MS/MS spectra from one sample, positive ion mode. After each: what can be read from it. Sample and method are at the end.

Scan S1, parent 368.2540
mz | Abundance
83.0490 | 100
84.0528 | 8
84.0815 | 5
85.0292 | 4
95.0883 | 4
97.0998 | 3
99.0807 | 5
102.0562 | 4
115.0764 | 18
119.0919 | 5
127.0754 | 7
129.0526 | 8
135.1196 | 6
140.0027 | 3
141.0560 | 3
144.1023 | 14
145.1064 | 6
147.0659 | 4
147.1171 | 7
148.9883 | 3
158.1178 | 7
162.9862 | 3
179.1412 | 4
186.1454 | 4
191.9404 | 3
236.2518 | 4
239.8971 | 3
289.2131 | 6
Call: Tentative formulas, best first: C19H34N3O4+ (65% of fragment height). Low-mass fragments fit 158.1178 C8H16NO2+, 147.1171 C11H15+, 144.1023 C7H14NO2+. Eluted at 11.3 min.

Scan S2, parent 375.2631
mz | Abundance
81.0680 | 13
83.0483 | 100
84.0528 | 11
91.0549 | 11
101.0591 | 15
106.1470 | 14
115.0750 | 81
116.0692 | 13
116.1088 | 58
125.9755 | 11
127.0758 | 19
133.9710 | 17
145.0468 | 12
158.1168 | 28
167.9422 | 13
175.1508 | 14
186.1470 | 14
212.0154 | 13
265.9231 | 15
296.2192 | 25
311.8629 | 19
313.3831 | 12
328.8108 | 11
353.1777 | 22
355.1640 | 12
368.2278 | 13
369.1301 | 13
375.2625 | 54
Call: Tentative composition C22H35N2O3+. Eluted at 11.3 min.

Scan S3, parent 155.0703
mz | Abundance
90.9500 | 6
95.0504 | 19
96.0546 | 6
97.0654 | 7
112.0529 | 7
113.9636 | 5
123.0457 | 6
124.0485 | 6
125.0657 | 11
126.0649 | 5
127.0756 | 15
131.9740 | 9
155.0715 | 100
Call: Neutral losses: CO to 127.0756. Low-mass fragments fit 127.0756 C7H11O2+, 97.0654 C6H9O+. Eluted at 11.5 min.

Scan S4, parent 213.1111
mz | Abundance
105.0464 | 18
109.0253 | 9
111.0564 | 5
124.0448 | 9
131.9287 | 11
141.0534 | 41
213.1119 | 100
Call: Tentative composition C11H17O4+. A better scan would help confirm this. Eluted at 11.5 min.

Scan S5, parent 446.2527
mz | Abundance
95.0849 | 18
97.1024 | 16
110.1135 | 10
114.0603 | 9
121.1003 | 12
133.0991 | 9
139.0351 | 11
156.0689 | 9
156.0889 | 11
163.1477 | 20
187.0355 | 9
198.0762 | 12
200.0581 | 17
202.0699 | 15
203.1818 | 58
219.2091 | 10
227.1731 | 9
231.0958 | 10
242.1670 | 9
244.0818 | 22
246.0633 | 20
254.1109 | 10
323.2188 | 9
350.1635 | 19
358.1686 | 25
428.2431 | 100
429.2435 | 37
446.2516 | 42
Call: [M+H]+ of C25H35NO6, probably CC=C(C)C1C=CC2CC(C)CC(C)C2C1C(O)=C1C(=O)NC(CC(C)(O)C(=O)O)C1=O. Eluted at 11.7 min.

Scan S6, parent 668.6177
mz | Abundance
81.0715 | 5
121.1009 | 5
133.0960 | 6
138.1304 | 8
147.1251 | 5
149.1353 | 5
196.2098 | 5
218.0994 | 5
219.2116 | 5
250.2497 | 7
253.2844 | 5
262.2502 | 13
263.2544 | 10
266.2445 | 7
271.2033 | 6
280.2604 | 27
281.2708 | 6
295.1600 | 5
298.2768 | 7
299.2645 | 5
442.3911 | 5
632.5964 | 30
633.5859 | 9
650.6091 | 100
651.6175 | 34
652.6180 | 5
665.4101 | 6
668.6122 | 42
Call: Likely formula C41H81NO5 ([M+H]+, ion C41H82NO5+). Confidence 0.96. Eluted at 12.1 min.
Peak formulas, by exact mass: 668.6122 C41H82NO5+ precursor; 650.6091 C41H80NO4+ loss of H2O; 632.5964 C41H78NO3+ loss of 2 H2O; 442.3911 C26H52NO4+; 271.2033 C19H27O+; 219.2116 C16H27+; 121.1009 C9H13+

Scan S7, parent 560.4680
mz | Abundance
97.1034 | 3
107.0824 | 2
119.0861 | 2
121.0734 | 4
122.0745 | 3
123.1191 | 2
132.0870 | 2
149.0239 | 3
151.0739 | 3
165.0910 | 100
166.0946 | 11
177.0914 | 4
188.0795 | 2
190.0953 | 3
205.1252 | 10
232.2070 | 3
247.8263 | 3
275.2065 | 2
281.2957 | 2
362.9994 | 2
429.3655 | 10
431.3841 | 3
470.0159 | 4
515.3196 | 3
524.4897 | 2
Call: Tentative composition C35H62NO4+. Class: Prenol lipids. Confidence 0.57. Eluted at 12.1 min.
Peak formulas, by exact mass: 165.0910 C10H13O2+
Ranked candidates: CC(C)=CCOC(=O)Oc1c(C)c(C)c2c(c1C)CCC(C)(CCCC(C)CCCC(C)CCCC(C)C)O2 as [M+NH4]+: 0.14; Cc1c(C)c2c(c(CNC(CC(C)C)C(=O)O)c1O)CCC(C)(CCCC(C)CCCC(C)CCCC(C)C)O2 as [M+H]+: 0.06; C=C(C)CCOC(=O)Oc1c(C)c(C)c2c(c1C)CCC(C)(CCCC(C)CCCC(C)CCCC(C)C)O2 as [M+NH4]+: 0.05; CCC(=O)CCC(=O)Oc1c(C)c(C)c2c(c1C)CCC(C)(CCCC(C)CCCC(C)CCCC(C)C)O2 as [M+NH4]+: 0.04; none of these: 0.71

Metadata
Source: Homo sapiens
Mass spectrometer: maXis
Preparation in this study: Fecal swabs extracted in 90% ethanol with sonication, dried and resuspended; reverse-phase C18 UHPLC with water/acetonitrile and 0.1% formic acid, Bruker Impact HD qTOF, data-dependent MS/MS.
Extract: 90% ethanol
Material: feces (swab extract)
Dataset: AMG 500 09202016
Keywords: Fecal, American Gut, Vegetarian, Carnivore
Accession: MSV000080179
